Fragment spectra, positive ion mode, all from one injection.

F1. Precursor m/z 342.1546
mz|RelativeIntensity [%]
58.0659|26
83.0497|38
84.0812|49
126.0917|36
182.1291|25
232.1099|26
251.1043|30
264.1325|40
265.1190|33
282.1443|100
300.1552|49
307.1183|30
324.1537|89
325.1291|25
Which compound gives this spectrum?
Ion formula probably C16H24NO7+. This ion alone may not settle the call. Retention 245 s.

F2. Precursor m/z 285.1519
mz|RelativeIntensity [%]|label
61.0114|11|C2H5S+
91.0547|5|C7H7+
93.0704|5|C7H9+
97.0653|5|C6H9O+
107.0859|4|C8H11+
119.0858|15|C9H11+
193.0857|4|C11H13O3+ (C4H12S lost)
197.0968|5|
211.1122|5|
225.0904|6|
225.1303|15|
239.1095|5|
257.1159|4|
285.1517|100|precursor
What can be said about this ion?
Ion formula probably C15H25O3S+. Retention 246 s.

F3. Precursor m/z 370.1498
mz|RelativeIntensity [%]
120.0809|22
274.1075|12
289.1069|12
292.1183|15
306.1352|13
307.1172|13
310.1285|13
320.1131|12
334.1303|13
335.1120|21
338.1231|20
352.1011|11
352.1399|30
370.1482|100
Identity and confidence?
Losses from the precursor: H2O to 352.1399, 2 H2O to 334.1303, C2H4O2 to 310.1285, CH2O2 + H2O to 306.1352. Fragments with one fitting formula: 120.0809 C8H10N+. Retention 248 s.

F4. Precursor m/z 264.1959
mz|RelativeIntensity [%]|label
58.0659|23|C3H8N+
98.0968|6|C6H12N+
107.0859|5|C8H11+
121.1014|14|C9H13+
124.1123|7|C8H14N+
149.0962|4|C10H13O+
167.1069|4|C10H15O2+ (C6H11N lost)
204.1011|4|
218.1162|4|
232.0957|4|
246.0743|3|
246.1113|5|
246.1850|7|C16H24NO+ (H2O lost)
264.1954|100|precursor
Annotation?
Likely formula C16H25NO2 ([M+H]+, ion C16H26NO2+). Retention 248 s.

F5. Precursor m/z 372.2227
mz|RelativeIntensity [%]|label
59.0499|18|C3H7O+
87.0445|2|
89.0602|36|C4H9O2+ from *CCOCCO
117.0549|100|C5H9O3+
133.0860|24|C6H13O3+ from *CCOCCOCCO
153.0546|2|
161.0809|11|C7H13O4+
177.1122|5|C8H17O4+ from *CCOCCOCCOCCO
249.1330|2|
340.0905|2|
355.1962|9|
372.2219|11|precursor
What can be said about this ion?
[M+NH4]+ of C15H30O9, probably COC(=O)COCCOCCOCCOCCOCCOCCO. Class: Carboxylic acids and derivatives. Retention 249 s.
Structure candidates for C15H30O9 [M+NH4]+, most likely first: COC(=O)COCCOCCOCCOCCOCCOCCO (0.73) | O=C(O)CCOCCOCCOCCOCCOCCOCCO (0.05) | none of these (0.22)

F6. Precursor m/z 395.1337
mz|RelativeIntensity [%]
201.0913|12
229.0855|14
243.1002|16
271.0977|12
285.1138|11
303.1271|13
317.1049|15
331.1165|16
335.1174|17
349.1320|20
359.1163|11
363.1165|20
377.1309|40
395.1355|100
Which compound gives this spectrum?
Unassigned. Retention 249 s.

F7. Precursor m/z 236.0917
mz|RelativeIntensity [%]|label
148.0751|5|
162.0903|4|
176.0699|7|
176.1065|7|
190.0851|5|
192.0656|12|C10H10NO3+ (C2H4O lost)
200.0702|4|C12H10NO2+ (2 H2O lost)
204.1019|24|
208.0968|3|C11H14NO3+ (CO lost)
218.0453|8|
218.0810|80|C12H12NO3+ (H2O lost)
218.1174|5|
218.1528|5|
236.0918|100|precursor
Annotation?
Ion formula probably C12H14NO4+. The call may need more than this one scan. Retention 249 s.

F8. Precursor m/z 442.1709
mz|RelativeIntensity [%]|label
70.0659|31|
86.0970|35|
111.0444|27|C6H7O2+
192.0659|50|C10H10NO3+
329.1023|26|C18H17O6+
343.1169|38|
347.1128|43|C18H19O7+ (C2H9NO3 lost)
361.1279|52|
379.1381|36|
389.1210|50|
392.1386|29|
407.1314|100|
424.1618|34|C20H26NO9+ (H2O lost)
425.1443|60|C20H25O10+ (NH3 lost)
Best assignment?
Ion formula probably C20H28NO10+. Retention 250 s.

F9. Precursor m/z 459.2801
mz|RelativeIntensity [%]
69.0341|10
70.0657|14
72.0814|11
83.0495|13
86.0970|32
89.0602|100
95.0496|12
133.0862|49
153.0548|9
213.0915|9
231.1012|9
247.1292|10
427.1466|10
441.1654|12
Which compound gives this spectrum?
Fragments with one fitting formula: 153.0548 C8H9O3+, 133.0862 C6H13O3+, 95.0496 C6H7O+, 89.0602 C4H9O2+, 86.0970 C5H12N+, 83.0495 C5H7O+, 72.0814 C4H10N+, 70.0657 C4H8N+, 69.0341 C4H5O+. Retention 251 s.

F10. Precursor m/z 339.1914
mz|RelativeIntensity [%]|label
229.0938|1|
234.1126|1|
251.1391|26|C13H19N2O3+ (C4H8O2 lost)
255.0978|1|
264.1471|1|
265.1547|7|C14H21N2O3+ (C3H6O2 lost)
279.1351|1|
293.1496|2|C15H21N2O4+ (C2H6O lost)
307.1287|1|
309.1444|7|C15H21N2O5+ (C2H6 lost)
321.1023|1|
321.1429|2|
324.1679|33|
339.1916|100|precursor
What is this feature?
Ion formula probably C17H27N2O5+. Retention 251 s.

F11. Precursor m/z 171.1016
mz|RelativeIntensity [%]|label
57.0343|100|C3H5O+
69.0705|13|C5H9+
72.0450|13|
79.0548|57|C6H7+ (C3H8O3 lost)
89.0714|20|
93.0704|12|C7H9+ (C2H6O3 lost)
97.0652|40|C6H9O+ (C3H6O2 lost)
107.0859|80|C8H11+ (CH2O2 + H2O lost)
111.0444|21|C6H7O2+ (C3H8O lost)
111.0807|15|C7H11O+ (C2H4O2 lost)
125.0963|48|C8H13O+ (CH2O2 lost)
135.0806|18|C9H11O+ (2 H2O lost)
153.0911|77|C9H13O2+ (H2O lost)
171.1007|16|precursor
Which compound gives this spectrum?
Likely formula C9H14O3 ([M+H]+, ion C9H15O3+). Retention 252 s.
Structure candidates for C9H14O3 [M+H]+, most likely first: 5-(3-oxopentyl)oxolan-2-one, CCC(=O)CCC1CCC(=O)O1 (0.20) | none of these (0.80)

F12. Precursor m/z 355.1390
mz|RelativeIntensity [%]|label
159.0808|25|C11H11O+
177.0904|25|
189.0911|36|C12H13O2+
217.0841|25|
231.1012|33|
245.1165|25|
259.0963|31|C15H15O4+ (C2H8O4 lost)
273.1121|25|C16H17O4+ (CH6O4 lost)
291.1234|33|C16H19O5+ (CH2O2 + H2O lost)
309.1389|30|
319.1182|36|C17H19O6+ (2 H2O lost)
323.1225|41|
337.1362|51|
355.1392|100|precursor
What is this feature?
Likely formula C17H22O8 ([M+H]+, ion C17H23O8+). Retention 254 s.

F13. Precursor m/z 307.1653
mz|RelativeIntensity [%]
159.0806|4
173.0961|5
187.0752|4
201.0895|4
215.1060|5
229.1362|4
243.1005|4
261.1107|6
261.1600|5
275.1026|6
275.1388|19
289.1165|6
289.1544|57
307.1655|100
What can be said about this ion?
Likely formula C16H22N2O4 ([M+H]+, ion C16H23N2O4+). Retention 254 s.

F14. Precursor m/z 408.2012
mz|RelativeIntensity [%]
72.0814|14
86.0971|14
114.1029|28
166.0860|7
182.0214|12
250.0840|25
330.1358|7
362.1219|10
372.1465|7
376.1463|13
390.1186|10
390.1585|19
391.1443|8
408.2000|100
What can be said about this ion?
Fragments with one fitting formula: 114.1029 C5H12N3+, 86.0971 C5H12N+, 72.0814 C4H10N+. Retention 255 s.

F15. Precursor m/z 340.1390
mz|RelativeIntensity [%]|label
80.0500|15|C5H6N+
88.0398|100|C3H6NO2+
95.0859|16|C7H11+
175.1118|20|C12H15O+
203.1066|36|C13H15O2+
226.1437|16|C12H20NO3+
262.1084|11|C14H16NO4+ (C2H6O3 lost)
266.1385|16|C14H20NO4+ (C2H2O3 lost)
280.1183|12|C14H18NO5+ (C2H4O2 lost)
280.1543|23|
308.1127|19|
322.1290|24|C16H20NO6+ (H2O lost)
322.1650|13|
340.1383|31|precursor
What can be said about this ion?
Likely formula C16H21NO7 ([M+H]+, ion C16H22NO7+). Retention 256 s.

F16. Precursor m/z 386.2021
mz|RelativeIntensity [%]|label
59.0499|19|C3H7O+
70.0657|6|
86.0968|8|
103.0393|39|C4H7O3+
103.0756|7|C5H11O2+
117.0549|100|C5H9O3+
161.0814|11|C7H13O4+
336.1087|6|
351.1070|10|
351.1446|12|
354.1155|7|
368.1335|7|
369.1160|7|
386.1978|16|
Best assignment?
[M+NH4]+ of C15H28O10; a weak lead is COC(=O)COCCOCCOCCOCCOCCOCC(=O)O or something close to it. Retention 256 s.
Structure candidates for C15H28O10 [M+NH4]+, most likely first: COC(=O)COCCOCCOCCOCCOCCOCC(=O)O (0.27) | none of these (0.73)

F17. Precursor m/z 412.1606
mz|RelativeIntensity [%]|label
86.0970|35|
155.0703|49|C8H11O3+
316.1190|32|C17H18NO5+ (C2H8O4 lost)
320.1131|34|C16H18NO6+ (C3H8O3 lost)
331.1177|41|C18H19O6+ (CH7NO3 lost)
334.1300|35|C17H20NO6+ (C2H6O3 lost)
349.1277|41|
359.1491|34|
362.1249|38|C18H20NO7+ (CH6O2 lost)
376.1390|40|
377.1176|68|
380.1332|56|
394.1498|100|C19H24NO8+ (H2O lost)
395.1320|74|
Which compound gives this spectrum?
Ion formula probably C19H26NO9+. Retention 258 s.

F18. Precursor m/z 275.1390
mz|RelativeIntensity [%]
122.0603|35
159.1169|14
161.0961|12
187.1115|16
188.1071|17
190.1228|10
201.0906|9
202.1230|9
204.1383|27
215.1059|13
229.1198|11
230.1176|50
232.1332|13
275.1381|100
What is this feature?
Candidate ion formulas, none certain: C15H19N2O3+ (60% of fragment height). The first would be C15H18N2O3 as [M+H]+. Under C15H19N2O3+: assigned ions: 232.1332 C14H18NO2+, 230.1176 C14H16NO2+, 204.1383 C13H18NO+, 202.1230 C13H16NO+, 201.0906 C13H13O2+, 190.1228 C12H16NO+, 188.1071 C12H14NO+, 187.1115 C13H15O+, 161.0961 C11H13O+, 159.1169 C12H15+, 122.0603 C7H8NO+. Losses from the precursor: HNCO to 232.1332, CH3NO to 230.1176. Retention 258 s.

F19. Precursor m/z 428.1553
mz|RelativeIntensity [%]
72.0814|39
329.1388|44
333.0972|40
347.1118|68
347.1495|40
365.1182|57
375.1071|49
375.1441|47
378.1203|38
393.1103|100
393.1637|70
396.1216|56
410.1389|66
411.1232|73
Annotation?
Fragments with one fitting formula: 72.0814 C4H10N+. Retention 258 s.

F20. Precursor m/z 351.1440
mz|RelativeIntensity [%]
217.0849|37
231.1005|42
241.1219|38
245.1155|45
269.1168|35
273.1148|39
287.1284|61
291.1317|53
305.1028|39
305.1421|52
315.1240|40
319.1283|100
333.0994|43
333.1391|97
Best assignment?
Losses from the precursor: 2 H2O to 315.1240, C2H6O to 305.1028, CH2O2 + H2O to 287.1284. Retention 260 s.

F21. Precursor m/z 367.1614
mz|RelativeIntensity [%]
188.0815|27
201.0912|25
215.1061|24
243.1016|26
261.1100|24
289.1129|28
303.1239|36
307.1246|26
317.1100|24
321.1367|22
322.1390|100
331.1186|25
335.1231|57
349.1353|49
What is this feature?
No confident match or formula. Retention 262 s.

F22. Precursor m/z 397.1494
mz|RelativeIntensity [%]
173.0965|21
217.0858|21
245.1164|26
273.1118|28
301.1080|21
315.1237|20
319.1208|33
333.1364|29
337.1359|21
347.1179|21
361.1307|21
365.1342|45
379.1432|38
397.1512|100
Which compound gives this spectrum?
Likely formula C19H24O9 ([M+H]+, ion C19H25O9+). Retention 262 s.

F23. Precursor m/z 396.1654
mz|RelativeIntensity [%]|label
173.1286|23|
196.0975|26|C10H14NO3+
318.0999|22|
318.1336|22|C17H20NO5+ (C2H6O3 lost)
336.1089|23|C16H18NO7+ (C3H8O lost)
336.1440|21|
350.1213|25|
361.1290|20|C19H21O7+ (H2O + NH3 lost)
364.0978|22|
364.1402|26|C18H22NO7+ (CH4O lost)
378.1191|36|
378.1606|51|
379.1395|27|C19H23O8+ (NH3 lost)
396.1661|100|precursor
What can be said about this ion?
Ion formula C19H26NO8+; adduct and structure open. Retention 264 s.

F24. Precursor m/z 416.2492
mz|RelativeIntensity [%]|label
59.0499|21|C3H7O+
87.0446|3|
89.0602|38|C4H9O2+
117.0549|100|C5H9O3+
133.0861|22|C6H13O3+
161.0811|10|C7H13O4+
177.1121|7|C8H17O4+
381.1146|3|
399.2214|7|
416.2473|3|precursor
What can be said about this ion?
[M+NH4]+ of C17H34O10; a weak lead is COC(=O)COCCOCCOCCOCCOCCOCCOCCO or something close to it. Class: Carboxylic acids and derivatives. Retention 265 s.
Structure candidates for C17H34O10 [M+NH4]+, most likely first: COC(=O)COCCOCCOCCOCCOCCOCCOCCO (0.38) | none of these (0.62)

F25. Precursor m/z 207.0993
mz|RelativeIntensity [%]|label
105.0701|8|C8H9+
114.0551|5|
119.0857|11|C9H11+ (CH5NaO3 lost)
133.0649|6|C9H9O+ (CH7NaO2 lost)
133.1014|8|C10H13+ (H3NaO3 lost)
147.0444|5|
147.0806|12|C10H11O+ (H5NaO2 lost)
161.0601|5|
161.0963|12|
165.0910|6|C10H13O2+ (H3NaO lost)
179.1060|7|
189.0901|5|C10H14NaO2+ (H2O lost)
190.0863|7|
207.0996|100|precursor
What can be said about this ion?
Likely formula C10H16O3 ([M+Na]+, ion C10H16NaO3+). Retention 267 s.

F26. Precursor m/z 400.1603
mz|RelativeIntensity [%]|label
86.0970|44|
117.0547|47|C5H9O3+
259.0964|38|C15H15O4+
305.1029|40|C16H17O6+ (C2H9NO3 lost)
319.1172|57|
337.1274|75|
347.1119|37|
347.1494|39|
350.1237|44|C17H20NO7+ (CH6O2 lost)
365.1229|100|
368.1322|63|
382.1457|42|
383.1292|60|
400.1649|41|precursor
What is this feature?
Ion formula C18H26NO9+; adduct and structure open. Retention 269 s.

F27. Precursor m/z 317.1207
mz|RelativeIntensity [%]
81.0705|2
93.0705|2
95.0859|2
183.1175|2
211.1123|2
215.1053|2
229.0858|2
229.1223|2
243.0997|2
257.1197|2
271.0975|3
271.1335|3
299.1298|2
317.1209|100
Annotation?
Reads as calcium adduct ion (CaC12H25N2O3S+). Retention 269 s.

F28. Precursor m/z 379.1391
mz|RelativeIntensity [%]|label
213.0920|13|C14H13O2+
227.1065|17|C15H15O2+
241.1222|12|C16H17O2+
255.1000|13|
259.0949|12|
273.1126|16|C16H17O4+
287.1287|12|C17H19O4+ (C2H4O4 lost)
301.1104|16|
315.1242|18|C18H19O5+ (CH2O2 + H2O lost)
319.1218|16|
333.1356|20|
347.1218|27|
361.1315|28|
379.1419|100|precursor
Identity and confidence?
Likely formula C19H22O8 ([M+H]+, ion C19H23O8+). Retention 271 s.

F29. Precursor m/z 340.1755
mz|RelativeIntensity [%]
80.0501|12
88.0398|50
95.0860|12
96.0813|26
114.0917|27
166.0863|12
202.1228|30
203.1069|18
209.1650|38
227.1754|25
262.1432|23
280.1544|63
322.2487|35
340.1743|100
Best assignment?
Losses from the precursor: C2H4O2 to 280.1544. Fragments with one fitting formula: 114.0917 C6H12NO+, 96.0813 C6H10N+, 95.0860 C7H11+, 88.0398 C3H6NO2+, 80.0501 C5H6N+. Retention 271 s.

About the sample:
Source given for the study: dissolved organic matter
Mass spectrometer: Q Exactive Plus
Preparation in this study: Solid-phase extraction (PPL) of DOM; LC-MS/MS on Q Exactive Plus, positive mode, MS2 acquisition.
Material: dissolved organic matter, PPL extract
Study: NIOZ data for DOM interlaboratory study
Keywords: NIOZ DOM interlaboratory study data
Repository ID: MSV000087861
